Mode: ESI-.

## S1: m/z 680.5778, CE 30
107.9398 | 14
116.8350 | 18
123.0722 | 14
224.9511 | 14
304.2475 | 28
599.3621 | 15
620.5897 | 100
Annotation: Reads as inorganic or metal-containing ion. Estimated probability 0.65. RT = 416 s

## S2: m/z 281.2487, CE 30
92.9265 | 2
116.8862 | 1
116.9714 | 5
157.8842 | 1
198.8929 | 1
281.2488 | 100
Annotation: Reads as inorganic or metal-containing ion. A better scan would help confirm this. Estimated probability 0.78. RT = 421 s

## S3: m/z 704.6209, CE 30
235.2068 | 9 [C16H27O-]
237.2224 | 7 [C16H29O-]
261.2221 | 6 [C18H29O-]
263.2373 | 4
264.2332 | 2
266.2489 | 2
345.3150 | 3
347.3318 | 8 [C24H43O-]
362.3444 | 3
363.3288 | 3
364.3580 | 6 [C24H46NO-]
365.3403 | 3
388.3588 | 21 [C26H46NO-]
390.3160 | 1
390.3743 | 35 [C26H48NO-]
404.3533 | 3
406.3693 | 5 [C26H48NO2-]
596.5769 | 7 [C41H74NO-]
612.5739 | 6 [C41H74NO2- (loss of C3H8O3)]
614.5881 | 10 [C41H76NO2- (loss of C3H6O3)]
644.5993 | 100 [C42H78NO3- (loss of C2H4O2)]
644.7247 | 1
Annotation: A weak lead: Cer 42:3;O2, C42H79NO3, [M+CH3COO]-. Estimated probability 0.61. RT = 415 s

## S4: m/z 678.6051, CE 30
112.1151 | 2
117.9555 | 2
145.0158 | 2
235.2075 | 6 [C16H27O-]
261.2232 | 6 [C18H29O-]
321.3180 | 10
338.3444 | 9
364.3582 | 35 [C24H46NO-]
380.3520 | 4
488.7805 | 3
570.5654 | 4
586.5555 | 4
588.5755 | 5
618.5837 | 100 [C40H76NO3- (loss of C2H4O2)]
Annotation: A weak lead: Cer 40:2;O2, C40H77NO3, [M+CH3COO]-. Estimated probability 0.67. RT = 417 s

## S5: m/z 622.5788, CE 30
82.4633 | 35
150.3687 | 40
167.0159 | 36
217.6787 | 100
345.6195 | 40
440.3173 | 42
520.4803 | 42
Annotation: Ion formula probably C39H76NO4-. Much of the strong signal is not assigned to this ion. RT = 414 s

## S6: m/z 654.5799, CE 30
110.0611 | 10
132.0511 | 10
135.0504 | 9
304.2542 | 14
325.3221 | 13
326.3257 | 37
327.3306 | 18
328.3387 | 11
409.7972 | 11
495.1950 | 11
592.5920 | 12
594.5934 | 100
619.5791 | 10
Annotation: Reads as inorganic or metal-containing ion. A better scan would help confirm this. Estimated probability 0.78. RT = 424 s

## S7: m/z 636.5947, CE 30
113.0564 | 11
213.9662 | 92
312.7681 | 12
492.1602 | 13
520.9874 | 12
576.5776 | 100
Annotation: Ion formula probably C40H78NO4-. Much of the strong signal is not assigned to this ion. RT = 412 s

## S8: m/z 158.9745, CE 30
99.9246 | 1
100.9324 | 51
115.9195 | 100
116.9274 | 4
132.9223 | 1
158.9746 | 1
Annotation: Reads as inorganic or metal-containing ion. Estimated probability 0.80. RT = 418 s

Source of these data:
Species: Homo sapiens
Acquired on: Thermo Q Exactive HF hybrid Orbitrap
Preparation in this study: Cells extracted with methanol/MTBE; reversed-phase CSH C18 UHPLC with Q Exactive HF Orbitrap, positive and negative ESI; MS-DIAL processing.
Time: 12 days
Material: iPSC-derived cardiomyocytes
Method: reversed phase C18, negative mode
Genotype: wild type
Treatment: fatty acid supplementation
Mass range: lowmz
Study: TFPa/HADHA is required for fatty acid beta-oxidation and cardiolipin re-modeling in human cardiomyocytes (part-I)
